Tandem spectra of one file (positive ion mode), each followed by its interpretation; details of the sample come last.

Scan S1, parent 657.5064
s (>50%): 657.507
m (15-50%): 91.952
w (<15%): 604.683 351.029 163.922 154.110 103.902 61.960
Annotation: Reads as inorganic or metal-containing ion. Estimated probability 0.65. tR 7.4 min. Collision energy 27.5.

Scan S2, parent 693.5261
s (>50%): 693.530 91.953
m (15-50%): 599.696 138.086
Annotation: Best ion formula, uncertain: C37H75NO8P+. What was isolated is the M+1 isotope of that ion. tR 7.4 min. Collision energy 27.5.

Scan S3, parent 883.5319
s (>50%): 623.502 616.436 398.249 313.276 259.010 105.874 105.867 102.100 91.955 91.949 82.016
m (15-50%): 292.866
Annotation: Best ion formula, uncertain: C47H80O13P+. Much of the strong signal is not assigned to this ion. tR 7.5 min. Collision energy 27.5.

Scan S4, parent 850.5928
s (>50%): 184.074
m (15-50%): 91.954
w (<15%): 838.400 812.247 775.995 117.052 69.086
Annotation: Probably PC 40:6;O, C48H84NO9P, as [M+H]+. Estimated probability 0.80. tR 7.6 min. Collision energy 27.5.
Peaks:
184.074 = C5H15NO4P+

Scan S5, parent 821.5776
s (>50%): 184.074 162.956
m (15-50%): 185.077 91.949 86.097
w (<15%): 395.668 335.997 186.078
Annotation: Ion C46H82N2O8P+, likely [M+NH4]+ of C46H78NO8P; structure open. Estimated probability 0.80. The spectrum may be mixed. tR 7.9 min. Collision energy 27.5.
Peaks:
184.074 = C5H15NO4P+
86.097 = C5H12N+

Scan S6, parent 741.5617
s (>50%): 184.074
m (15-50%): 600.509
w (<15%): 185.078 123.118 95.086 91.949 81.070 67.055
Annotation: Probably PC O-34:4, C42H78NO7P, as [M+H]+. What was isolated is the M+1 isotope of that ion. Estimated probability 0.80. The spectrum may be mixed. tR 8.2 min. Collision energy 27.5.

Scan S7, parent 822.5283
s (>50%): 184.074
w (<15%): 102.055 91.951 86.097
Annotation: Best ion formula, uncertain: C45H77NO10P+. The spectrum may be mixed. tR 8.3 min. Collision energy 27.5.
Peaks:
184.074 = C5H15NO4P+
102.055 = C4H8NO2+
86.097 = C5H12N+

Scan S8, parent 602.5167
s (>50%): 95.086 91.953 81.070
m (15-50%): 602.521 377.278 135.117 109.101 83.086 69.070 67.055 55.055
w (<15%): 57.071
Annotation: Low-mass fragments fit 135.117 C10H15+, 109.101 C8H13+, 95.086 C7H11+, 83.086 C6H11+, 81.070 C6H9+, 69.070 C5H9+, 67.055 C5H7+, 57.071 C4H9+, 55.055 C4H7+. No confident formula. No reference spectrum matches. tR 8.4 min. Collision energy 27.5.

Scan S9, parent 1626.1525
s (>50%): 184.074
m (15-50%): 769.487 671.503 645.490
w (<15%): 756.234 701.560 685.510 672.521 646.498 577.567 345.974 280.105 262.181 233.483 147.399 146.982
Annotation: Best ion formula, uncertain: C88H168N2NaO18P2+. Another ion of the same compound would help confirm this. Estimated probability 0.53. tR 8.7 min. Collision energy 27.5.
Peaks:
280.105 = C10H18NO8+
146.982 = C2H5NaO4P+

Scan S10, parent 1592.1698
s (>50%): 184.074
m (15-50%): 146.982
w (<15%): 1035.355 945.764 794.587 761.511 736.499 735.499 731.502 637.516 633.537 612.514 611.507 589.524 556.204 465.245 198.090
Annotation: Best ion formula, uncertain: C90H165N2O16P2+. tR 10.2 min. Collision energy 27.5.
Peaks:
198.090 = C6H17NO4P+
184.074 = C5H15NO4P+

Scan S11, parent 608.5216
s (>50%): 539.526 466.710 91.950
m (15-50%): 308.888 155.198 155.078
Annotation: Reads as inorganic or metal-containing ion. Estimated probability 0.65. tR 10.7 min. Collision energy 27.5.

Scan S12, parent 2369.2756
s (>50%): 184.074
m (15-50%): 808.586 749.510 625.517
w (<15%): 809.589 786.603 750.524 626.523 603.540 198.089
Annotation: Reads as multiply charged ion. Another ion of the same compound would help confirm this. Estimated probability 0.90. tR 11.3 min. Collision energy 27.5.

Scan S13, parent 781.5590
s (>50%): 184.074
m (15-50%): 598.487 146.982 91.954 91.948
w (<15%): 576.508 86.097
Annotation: Tentatively the lipid PC 36:5 (C44H78NO8P, [M+H]+). What was isolated is the M+1 isotope of that ion. Estimated probability 0.58. tR 11.6 min. Collision energy 27.5.

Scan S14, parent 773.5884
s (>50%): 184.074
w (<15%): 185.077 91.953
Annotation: Best ion formula, uncertain: C43H83NO8P+. tR 11.6 min. Collision energy 27.5.

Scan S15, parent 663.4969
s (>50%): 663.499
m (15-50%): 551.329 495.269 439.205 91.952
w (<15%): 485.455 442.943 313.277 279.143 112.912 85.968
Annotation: Best ion formula, uncertain: C36H68N2NaO7+. This spectrum alone may not be enough to confirm it. tR 11.6 min. Collision energy 27.5.

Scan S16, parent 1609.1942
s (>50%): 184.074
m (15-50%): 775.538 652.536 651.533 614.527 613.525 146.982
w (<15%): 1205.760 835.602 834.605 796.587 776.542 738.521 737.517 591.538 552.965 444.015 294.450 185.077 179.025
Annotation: The ion is C90H168N3O16P2+. Another ion of the same compound would help confirm this. Much of the strong signal is not assigned to this ion. tR 11.8 min. Collision energy 27.5.

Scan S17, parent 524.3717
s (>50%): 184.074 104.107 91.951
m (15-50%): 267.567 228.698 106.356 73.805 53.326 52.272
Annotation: The ion is C26H55NO7P+. Much of the strong signal is not assigned to this ion. tR 12.6 min. Collision energy 27.5.

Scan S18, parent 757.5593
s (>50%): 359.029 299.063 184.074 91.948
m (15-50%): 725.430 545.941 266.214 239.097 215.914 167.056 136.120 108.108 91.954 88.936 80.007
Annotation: Best ion formula, uncertain: C42H79NO8P+. What was isolated is the M+1 isotope of that ion. tR 12.6 min. Collision energy 27.5.

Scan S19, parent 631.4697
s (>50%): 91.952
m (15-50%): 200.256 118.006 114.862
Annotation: Best ion formula, uncertain: C40H64NaO4+. Much of the strong signal is not assigned to this ion. tR 12.7 min. Collision energy 27.5.

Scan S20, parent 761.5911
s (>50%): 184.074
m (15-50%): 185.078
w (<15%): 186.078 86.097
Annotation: Probably PC 34:1, C42H82NO8P, as [M+H]+. What was isolated is the M+1 isotope of that ion. Estimated probability 0.85. The spectrum may be mixed. tR 12.7 min. Collision energy 27.5.

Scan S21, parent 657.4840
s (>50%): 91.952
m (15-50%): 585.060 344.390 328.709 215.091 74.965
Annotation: The ion is C39H70KO5+. Another ion of the same compound would help confirm this. Much of the strong signal is not assigned to this ion. tR 12.9 min. Collision energy 27.5.

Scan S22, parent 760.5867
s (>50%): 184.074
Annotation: Ion C42H83NO8P+, likely [M+H]+ of C42H82NO8P; structure open. Likely class: Glycerophospholipids. Estimated probability 0.90. tR 13.1 min. Collision energy 27.5.
Peaks:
184.074 = C5H15NO4P+

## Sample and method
Sample origin: Mus musculus
Instrument: Thermo Q Exactive Orbitrap
Study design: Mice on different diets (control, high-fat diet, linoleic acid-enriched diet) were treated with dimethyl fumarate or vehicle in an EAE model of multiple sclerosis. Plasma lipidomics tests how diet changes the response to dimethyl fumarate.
This injection: treatment: vehicle; medium: control diet; material: blood plasma; chromatography: Reversed phase; Thermo Acclaim C30 (150 x 2.1mm,3um)
Project: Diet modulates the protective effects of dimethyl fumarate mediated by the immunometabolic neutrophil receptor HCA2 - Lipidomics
